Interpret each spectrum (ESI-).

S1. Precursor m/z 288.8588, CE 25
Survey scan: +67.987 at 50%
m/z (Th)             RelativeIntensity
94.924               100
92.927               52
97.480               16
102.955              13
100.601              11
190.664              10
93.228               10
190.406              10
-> Likely inorganic or metal-containing ion. (p = 0.80). Observed at 17.5 min.

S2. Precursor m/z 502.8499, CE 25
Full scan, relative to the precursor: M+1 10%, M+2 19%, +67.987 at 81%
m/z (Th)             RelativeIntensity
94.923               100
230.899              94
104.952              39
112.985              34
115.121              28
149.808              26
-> Likely inorganic or metal-containing ion. (p = 0.80). Observed at 17.5 min.

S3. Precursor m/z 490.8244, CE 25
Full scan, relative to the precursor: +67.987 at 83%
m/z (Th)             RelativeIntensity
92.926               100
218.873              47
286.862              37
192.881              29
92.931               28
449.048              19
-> Likely inorganic or metal-containing ion. (p = 0.80). Observed at 17.5 min.

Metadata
Organism or sample type: Homo sapiens
Instrument: Thermo Q Exactive Orbitrap
Study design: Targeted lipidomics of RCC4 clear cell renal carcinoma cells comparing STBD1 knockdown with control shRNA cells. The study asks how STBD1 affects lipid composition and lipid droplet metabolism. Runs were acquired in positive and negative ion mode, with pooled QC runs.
Extract: methanol-chloroform lipid extraction
Material: renal cancer cells
Strain: RCC4
Genotype: STBD1 knockdown (shSTBD1)
Medium: DMEM with 10% fetal bovine serum
Method: negative ion mode
Dataset: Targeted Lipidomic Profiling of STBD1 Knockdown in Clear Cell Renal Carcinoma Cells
